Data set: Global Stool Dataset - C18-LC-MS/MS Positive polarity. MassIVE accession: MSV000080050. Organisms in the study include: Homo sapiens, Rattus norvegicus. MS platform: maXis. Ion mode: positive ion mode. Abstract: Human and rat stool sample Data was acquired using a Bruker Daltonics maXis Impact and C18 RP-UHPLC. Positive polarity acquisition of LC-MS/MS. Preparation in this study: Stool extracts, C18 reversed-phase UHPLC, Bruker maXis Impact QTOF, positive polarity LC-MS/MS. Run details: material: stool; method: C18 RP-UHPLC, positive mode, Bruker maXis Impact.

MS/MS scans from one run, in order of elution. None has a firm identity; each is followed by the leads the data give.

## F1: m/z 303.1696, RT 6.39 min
VERY STRONG (above 70% of base peak) | 243.1489 [C15H19N2O+ (C2H4O2 lost)]
MEDIUM (10-30%) | 110.0701, 148.0751 [C9H10NO+ (C8H13NO2 lost)], 166.0861 [C9H12NO2+ (C8H11NO lost)], 214.1094 [C13H14N2O+•], 215.1186, 215.1505, 228.1257 [C14H16N2O+•], 229.1318 [C14H17N2O+ (C3H6O2 lost)], 230.1409 [C14H18N2O+•], 244.1516, 303.1694 [C17H23N2O3+ (precursor)]
WEAK (below 10%) | 120.0801 [C8H10N+ (C9H13NO3 lost)], 124.0748 [C7H10NO+ (C10H13NO2 lost)], 149.0802, 226.1226 [C15H16NO+ (C2H7NO2 lost)], 227.1177 [C14H15N2O+ (C3H8O2 lost)], 231.1450
Assignment: Tentatively CCC1=C(C)C(=O)NC1=Cc1[nH]c(C)c(CCC(=O)O)c1C or a related isomer (C17H22N2O3, [M+H]+). Estimated probability 0.51.
Ranked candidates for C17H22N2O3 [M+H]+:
- CCC1=C(C)C(=O)NC1=Cc1[nH]c(C)c(CCC(=O)O)c1C 0.10
- CCC1=C(CC)C(=Cc2[nH]cc(CCC(=O)O)c2C)NC1=O 0.04
- CCC1=C(C)C(=O)NC1=Cc1cc(C)c(CCCC(=O)O)[nH]1 0.03
- none of these 0.83

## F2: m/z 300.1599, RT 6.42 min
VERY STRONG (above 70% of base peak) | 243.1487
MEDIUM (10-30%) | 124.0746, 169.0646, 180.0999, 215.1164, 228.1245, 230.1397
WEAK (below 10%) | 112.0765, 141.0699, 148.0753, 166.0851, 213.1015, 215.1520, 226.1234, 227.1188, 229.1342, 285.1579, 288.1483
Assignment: Best ion formula, uncertain: C18H22NO3+. A better scan would help confirm this. Some main peaks are unassigned, so the spectrum may be mixed.

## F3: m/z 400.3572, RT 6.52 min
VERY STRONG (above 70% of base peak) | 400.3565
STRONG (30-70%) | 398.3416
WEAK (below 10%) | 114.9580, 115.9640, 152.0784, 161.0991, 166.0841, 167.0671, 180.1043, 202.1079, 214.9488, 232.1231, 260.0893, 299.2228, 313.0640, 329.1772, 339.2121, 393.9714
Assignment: Best ion formula, uncertain: C27H46NO+. A better scan would help confirm this.

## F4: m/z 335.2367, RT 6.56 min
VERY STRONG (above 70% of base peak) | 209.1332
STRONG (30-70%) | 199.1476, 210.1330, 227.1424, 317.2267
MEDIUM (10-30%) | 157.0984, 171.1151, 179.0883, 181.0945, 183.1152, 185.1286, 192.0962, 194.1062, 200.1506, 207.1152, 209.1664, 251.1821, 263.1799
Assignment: Composition C24H31O+; not identified further. May be an in-source fragment.

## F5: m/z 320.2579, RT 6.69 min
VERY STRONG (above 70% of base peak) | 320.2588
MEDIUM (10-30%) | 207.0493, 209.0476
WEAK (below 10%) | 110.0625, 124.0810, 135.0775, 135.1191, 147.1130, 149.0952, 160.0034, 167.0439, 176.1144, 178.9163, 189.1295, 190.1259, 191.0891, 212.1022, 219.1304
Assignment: Best ion formula, uncertain: C20H34NO2+.

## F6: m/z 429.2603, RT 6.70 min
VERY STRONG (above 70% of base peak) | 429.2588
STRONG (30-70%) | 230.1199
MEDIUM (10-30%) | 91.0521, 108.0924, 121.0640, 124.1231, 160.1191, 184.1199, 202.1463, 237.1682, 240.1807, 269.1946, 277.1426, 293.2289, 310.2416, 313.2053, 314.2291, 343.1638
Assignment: Best ion formula, uncertain: C24H38NaO5+. A better scan would help confirm this. Some main peaks are unassigned, so the spectrum may be mixed.

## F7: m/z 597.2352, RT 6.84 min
VERY STRONG (above 70% of base peak) | 597.2370 [C33H35FN2NaO6+ (precursor)]
MEDIUM (10-30%) | 299.1365, 440.2217, 488.1843, 535.2382 [C32H33FN2NaO3+ (CH2O3 lost)]
WEAK (below 10%) | 208.0744, 237.1099, 263.1949, 290.0007, 293.1471, 311.1464, 412.1795, 464.2141, 472.2184, 489.1490, 489.1914 [C30H27FN2NaO2+ (C3H8O4 lost)], 594.2019, 595.1998
Assignment: Likely para-Hydroxyatorvastatin, CC(C)c1c(C(=O)Nc2ccc(O)cc2)c(-c2ccccc2)c(-c2ccc(F)cc2)n1CCC(O)CC(O)CC(=O)O (C33H35FN2O6, [M+Na]+). Class: Pyrroles. Another ion of the same compound would help confirm this. Estimated probability 0.78.

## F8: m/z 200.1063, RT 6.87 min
VERY STRONG (above 70% of base peak) | 109.0520 [C6H7NO+•]
STRONG (30-70%) | 200.1050 [C13H14NO+ (precursor)]
MEDIUM (10-30%) | 106.0653 [C7H8N+ (C6H6O lost)], 108.0438 [C6H6NO+ (C7H8 lost)], 110.0562, 154.0703, 155.0836, 158.0707, 181.0791, 181.8717, 185.0833 [C12H11NO+•], 198.0929
WEAK (below 10%) | 105.0676, 114.9602, 117.0710, 132.9605, 148.9763, 178.0135
Assignment: Ion C13H14NO+, likely [M+H]+ of C13H13NO; structure open. Estimated probability 0.82.

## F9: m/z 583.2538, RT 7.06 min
VERY STRONG (above 70% of base peak) | 297.1240 [C17H17N2O3+]
STRONG (30-70%) | 355.2702, 431.2774, 583.2546 [C33H35N4O6+ (precursor)]
MEDIUM (10-30%) | 150.1286, 239.0239, 253.0972 [C15H13N2O2+], 287.1405, 297.1909 [C14H25N4O3+], 298.1266, 300.1422 [C14H22NO6+], 301.1259 [C12H19N3O6+•], 315.1319 [C17H19N2O4+], 409.1693 [C30H21N2+ (C3H14N2O6 lost)], 438.2383, 447.2396, 465.2481, 483.2501
Assignment: Best ion formula, uncertain: C33H35N4O6+. Estimated probability 0.52.

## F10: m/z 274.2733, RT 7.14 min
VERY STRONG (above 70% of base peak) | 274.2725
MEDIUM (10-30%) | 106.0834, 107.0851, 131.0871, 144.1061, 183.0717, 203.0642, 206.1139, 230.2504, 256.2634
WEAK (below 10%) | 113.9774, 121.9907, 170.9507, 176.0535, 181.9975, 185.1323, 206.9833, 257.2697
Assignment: Best ion formula, uncertain: C16H36NO2+.

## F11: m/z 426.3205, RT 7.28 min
VERY STRONG (above 70% of base peak) | 355.2639 [C24H35O2+ (H9NO3 lost)]
MEDIUM (10-30%) | 143.0844 [C11H11+], 147.1131, 159.1165 [C12H15+], 185.1318 [C14H17+], 187.1507, 203.1436 [C14H19O+], 214.1596 [C15H20N+], 227.1449, 239.1793, 244.0685, 245.1525, 255.2125, 356.2657, 373.2674
WEAK (below 10%) | 199.1473 [C15H19+], 215.1206, 299.2037
Assignment: Likely cholic acid, CC(CCC(=O)O)C1CCC2C3C(O)CC4CC(O)CCC4(C)C3CC(O)C12C or a close isomer (C24H40O5, [M+NH4]+). Class: Steroids and steroid derivatives. Estimated probability 0.77.
Ranked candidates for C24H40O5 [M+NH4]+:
- cholic acid, CC(CCC(=O)O)C1CCC2C3C(O)CC4CC(O)CCC4(C)C3CC(O)C12C 0.28
- avicholic acid, CC(CCC(=O)O)C1C(O)CC2C3C(O)CC4CC(O)CCC4(C)C3CCC21C 0.07
- 1beta,3alpha,7alpha-Trihydroxy-5beta-cholan-24-oic Acid, CC(CCC(=O)O)C1CCC2C3C(O)CC4CC(O)CC(O)C4(C)C3CCC12C 0.05
- CC(CCC(=O)O)C1CC(O)C2C3CCC4CC(O)CCC4(C)C3C(O)CC12C 0.03
- none of these 0.57

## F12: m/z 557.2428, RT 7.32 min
VERY STRONG (above 70% of base peak) | 422.2120
STRONG (30-70%) | 250.1012 [C17H13FN+], 276.1151, 292.1484 [C20H19FN+], 448.1887
MEDIUM (10-30%) | 251.1076 [C14H16FO3+], 277.1192, 293.1525, 302.0983 [C20H13FNO+], 380.1635, 381.1688, 406.1400 [C27H20NO3+ (C6H14FNO2 lost)], 423.2151, 431.2434, 449.1893
WEAK (below 10%) | 320.1444 [C21H19FNO+], 362.1499, 422.2658
Assignment: Ion C33H34FN2O5+, likely [M+H]+ of C33H33FN2O5; structure open. Class: Pyrroles. Estimated probability 0.96.
Ranked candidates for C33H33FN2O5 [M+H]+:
- O-Hydroxyatorvastatin lactone, CC(C)c1c(C(=O)Nc2ccccc2O)c(-c2ccccc2)c(-c2ccc(F)cc2)n1CCC1CC(O)CC(=O)O1 0.14
- P-Hydroxyatorvastatin lactone, CC(C)c1c(C(=O)Nc2ccc(O)cc2)c(-c2ccccc2)c(-c2ccc(F)cc2)n1CCC1CC(O)CC(=O)O1 0.13
- CC(C)c1c(C(=O)Nc2ccc(O)cc2)c(-c2ccccc2)c(-c2ccc(F)cc2)n1CCC(O)CC=CC(=O)O (in silico) 0.06
- none of these 0.67

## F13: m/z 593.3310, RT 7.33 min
VERY STRONG (above 70% of base peak) | 180.1018 [C10H14NO2+]
STRONG (30-70%) | 343.1624 [C19H23N2O4+]
MEDIUM (10-30%) | 181.1032, 202.1165, 303.1738 [C22H23O+], 304.1622, 468.2489
WEAK (below 10%) | 133.0659, 143.1200, 308.1376 [C18H18N3O2+], 342.0232, 345.1734, 358.2386, 391.1773, 415.1712, 449.2724 [C23H37N4O5+ (C10H8O lost)], 467.2389 [C28H35O6+ (C5H10N4 lost)], 467.2813 [C30H35N4O+ (C3H10O5 lost)]
Assignment: Ion C33H45N4O6+, likely [M+H]+ of C33H44N4O6; structure open. Class: Tetrapyrroles and derivatives. Estimated probability 0.89.
Ranked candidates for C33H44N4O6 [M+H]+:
- Urobilinogen, CCC1=C(C)C(Cc2[nH]c(Cc3[nH]c(CC4NC(=O)C(C)=C4CC)c(C)c3CCC(=O)O)c(CCC(=O)O)c2C)NC1=O 0.47
- C=CC1=C(O)NC(Cc2[nH]c(Cc3[nH]c(C=C4NC(=O)C(C)C4CC)c(C)c3CCC(=O)O)c(CCC(=O)O)c2C)C1C 0.04
- none of these 0.49

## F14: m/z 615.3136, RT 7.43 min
VERY STRONG (above 70% of base peak) | 202.0836 [C10H13NNaO2+], 313.1505
STRONG (30-70%) | 325.1501, 615.3160 [C33H44N4NaO6+ (precursor)]
MEDIUM (10-30%) | 146.0542, 169.0977, 180.0987 [C8H15NNaO2+], 189.0721 [C6H14NaO5+], 190.0801 [C4H13N3NaO4+], 197.0731, 219.9845, 242.9518, 243.1347, 257.1259 [C13H18N2NaO2+], 284.0201, 288.1352 [C18H19NNaO+], 326.1536, 347.0779
Assignment: Ion C33H44N4NaO6+, likely [M+Na]+ of C33H44N4O6; structure open. Class: Tetrapyrroles and derivatives. Estimated probability 0.77.
Ranked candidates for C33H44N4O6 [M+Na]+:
- Urobilinogen, CCC1=C(C)C(Cc2[nH]c(Cc3[nH]c(CC4NC(=O)C(C)=C4CC)c(C)c3CCC(=O)O)c(CCC(=O)O)c2C)NC1=O 0.47
- none of these 0.53

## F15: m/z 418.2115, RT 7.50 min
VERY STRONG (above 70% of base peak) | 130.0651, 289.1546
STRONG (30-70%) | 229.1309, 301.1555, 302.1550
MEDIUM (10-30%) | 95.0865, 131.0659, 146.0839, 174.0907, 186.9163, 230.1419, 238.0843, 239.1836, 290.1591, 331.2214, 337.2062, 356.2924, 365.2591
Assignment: Composition C25H28N3O3+; not identified further. A better scan would help confirm this.

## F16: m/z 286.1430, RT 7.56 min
VERY STRONG (above 70% of base peak) | 201.0542 [C12H9O3+ (C5H11N lost)]
STRONG (30-70%) | 115.0548 [C9H7+ (C8H13NO3 lost)], 135.0447, 143.0488 [C10H7O+ (C7H13NO2 lost)], 171.0430 [C11H7O2+ (C6H13NO lost)]
MEDIUM (10-30%) | 173.0576, 202.0590, 286.1413 [C17H20NO3+ (precursor)]
WEAK (below 10%) | 112.0721, 116.0583, 131.0475, 136.0461, 151.0959, 159.0461, 161.0576, 170.0741, 172.0462, 244.0125
Assignment: Composition C17H20NO3+; not identified further. Class: Benzodioxoles. A better scan would help confirm this. Estimated probability 0.98.

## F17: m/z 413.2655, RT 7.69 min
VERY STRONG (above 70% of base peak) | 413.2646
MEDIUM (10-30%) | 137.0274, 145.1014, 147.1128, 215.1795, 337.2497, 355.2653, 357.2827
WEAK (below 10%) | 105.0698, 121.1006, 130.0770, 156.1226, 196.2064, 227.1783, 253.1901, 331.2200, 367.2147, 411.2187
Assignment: Best ion formula, uncertain: C24H38NaO4+.

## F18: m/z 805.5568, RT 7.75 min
VERY STRONG (above 70% of base peak) | 413.2658, 415.2813
MEDIUM (10-30%) | 414.2682, 416.2856
WEAK (below 10%) | 355.2651, 357.2757, 358.2826, 373.2762, 374.2762, 410.7693, 417.2899, 429.2348, 431.2785 [C26H39O5+], 447.2389
Assignment: Best ion formula, uncertain: C48H78NaO8+. Class: Steroids and steroid derivatives. Estimated probability 0.64.
Ranked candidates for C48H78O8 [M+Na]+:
- CC(CCC(=O)OC1CCC2(C)C(C1)CC(O)C1C2CC(O)C2(C)C(C(C)CCC(=O)O)CCC12)C1CCC2C3CCC4CC(O)CCC4(C)C3CC(O)C12C 0.13
- CC(CCC(=O)OC1CCC2(C)C(C1)CC(O)C1C2CC(O)C2(C)C(C(C)CCC(=O)O)CCC12)C1CCC2C3C(O)CC4CC(O)CCC4(C)C3CCC12C 0.11
- none of these 0.76

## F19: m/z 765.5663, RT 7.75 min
VERY STRONG (above 70% of base peak) | 355.2631 [C24H35O2+], 357.2774 [C24H37O2+], 373.2734 [C24H37O3+]
STRONG (30-70%) | 356.2685
MEDIUM (10-30%) | 175.1455, 247.1654, 261.1843 [C17H25O2+], 337.2524 [C24H33O+], 339.2681 [C24H35O+], 358.2800, 373.2267, 374.2801 [C24H38O3+•], 391.2820 [C24H39O4+]
WEAK (below 10%) | 135.1161 [C10H15+], 161.1319 [C12H17+], 205.1290, 359.2856, 392.2901
Assignment: Ion C48H77O7+, likely [M+H]+ of C48H76O7; structure open. Estimated probability 0.72.
Ranked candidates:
- CC(CCC(=O)OC1CCC2(C)C(C1)CC(O)C1C2CCC2(C)C(C(C)CCC(=O)O)CCC12)C1CCC2C3C(=O)CC4CC(O)CCC4(C)C3CCC12C as [M+H]+ 0.26
- CC(CCC(=O)O)C1CCC2C3C(O)CC4CC(OC(=O)CCC(C)C5CCC6C7C(O)CC8CC(O)CCC8(C)C7CC(O)C56C)CCC4(C)C3CCC12C as [M+H-H2O]+ 0.09
- CC(CCC(=O)OC1CCC2(C)C(CCC3C2CC(O)C2(C)C(C(C)CCC(=O)O)CCC32)C1)C1CCC2C3CCC4CC(O)CCC4(C)C3CC(=O)C12C as [M+H]+ 0.04
- CC(CCC(=O)O)C1CCC2C3C(O)CC4CC(OC(=O)CCC(C)C5CCC6C7CCC8CC(O)CCC8(C)C7CC(=O)C56C)CCC4(C)C3CCC12C as [M+H]+ (in silico) 0.03
- none of these 0.58

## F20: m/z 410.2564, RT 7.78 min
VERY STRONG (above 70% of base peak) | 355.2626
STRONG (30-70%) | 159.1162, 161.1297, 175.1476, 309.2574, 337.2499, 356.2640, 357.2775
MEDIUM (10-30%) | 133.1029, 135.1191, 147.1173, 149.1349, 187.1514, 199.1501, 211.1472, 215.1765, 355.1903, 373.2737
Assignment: Fragments with one fitting formula: 159.1162 C12H15+, 147.1173 C11H15+.

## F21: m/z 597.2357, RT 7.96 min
VERY STRONG (above 70% of base peak) | 597.2355 [C33H35FN2NaO6+ (precursor)]
MEDIUM (10-30%) | 435.1258, 437.2001, 440.2344, 441.2237, 488.1834, 489.1865 [C30H28NNaO4+•], 579.2216 [C33H33FN2NaO5+ (H2O lost)]
WEAK (below 10%) | 164.0695 [C9H10NO2+], 202.1647, 307.7269, 383.2078, 393.1471, 456.0280, 472.5298, 518.6802, 527.1613, 561.2067
Assignment: Likely ortho-Hydroxyatorvastatin, CC(C)c1c(C(=O)Nc2ccccc2O)c(-c2ccccc2)c(-c2ccc(F)cc2)n1CCC(O)CC(O)CC(=O)O or a close isomer (C33H35FN2O6, [M+Na]+). A better scan would help confirm this. Estimated probability 0.76.
Ranked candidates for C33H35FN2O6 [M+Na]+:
- ortho-Hydroxyatorvastatin, CC(C)c1c(C(=O)Nc2ccccc2O)c(-c2ccccc2)c(-c2ccc(F)cc2)n1CCC(O)CC(O)CC(=O)O 0.33
- para-Hydroxyatorvastatin, CC(C)c1c(C(=O)Nc2ccc(O)cc2)c(-c2ccccc2)c(-c2ccc(F)cc2)n1CCC(O)CC(O)CC(=O)O 0.15
- CC(C)c1c(C(=O)Nc2cccc(O)c2)c(-c2ccccc2)c(-c2ccc(F)cc2)n1CCC(O)CC(O)CC(=O)O 0.03
- none of these 0.49

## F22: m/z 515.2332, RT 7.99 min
VERY STRONG (above 70% of base peak) | 380.2013
STRONG (30-70%) | 338.1538, 406.1797
MEDIUM (10-30%) | 238.1009 [C16H13FN+], 320.1431, 339.1559, 381.2043
WEAK (below 10%) | 108.0439 [C6H6NO+], 237.0906, 239.1062, 276.1175, 280.1495 [C19H19FN+], 321.1485, 337.1471, 346.1222 [C22H17FNO2+ (C9H15NO2 lost)], 382.2070, 407.1845, 515.2309 [C31H32FN2O4+ (precursor)]
Assignment: Ion C31H32FN2O4+, likely [M+H]+ of C31H31FN2O4; structure open. Estimated probability 0.84.
Ranked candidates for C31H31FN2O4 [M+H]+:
- CC(C)c1c(C(=O)Nc2ccc(O)cc2)c(-c2ccccc2)c(-c2ccc(F)cc2)n1CCCCC(=O)O (in silico) 0.16
- none of these 0.84

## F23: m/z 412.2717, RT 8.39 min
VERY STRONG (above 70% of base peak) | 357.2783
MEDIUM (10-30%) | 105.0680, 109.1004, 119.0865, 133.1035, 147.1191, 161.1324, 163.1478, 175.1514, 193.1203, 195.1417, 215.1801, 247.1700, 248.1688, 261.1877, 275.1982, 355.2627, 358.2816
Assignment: Fragments with one fitting formula: 163.1478 C12H19+, 161.1324 C12H17+, 109.1004 C8H13+.

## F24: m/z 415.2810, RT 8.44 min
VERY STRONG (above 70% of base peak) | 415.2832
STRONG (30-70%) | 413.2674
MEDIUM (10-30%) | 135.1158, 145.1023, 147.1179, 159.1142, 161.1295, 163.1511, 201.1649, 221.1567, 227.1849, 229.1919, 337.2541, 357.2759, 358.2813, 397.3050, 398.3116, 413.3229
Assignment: Best ion formula, uncertain: C24H40NaO4+.

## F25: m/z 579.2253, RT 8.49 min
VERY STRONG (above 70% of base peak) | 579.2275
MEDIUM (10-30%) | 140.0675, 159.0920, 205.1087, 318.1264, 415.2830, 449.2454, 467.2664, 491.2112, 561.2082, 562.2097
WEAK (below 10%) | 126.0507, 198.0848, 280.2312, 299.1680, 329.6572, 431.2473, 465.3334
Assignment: Composition C33H33FN2NaO5+; not identified further. Another ion of the same compound would help confirm this.
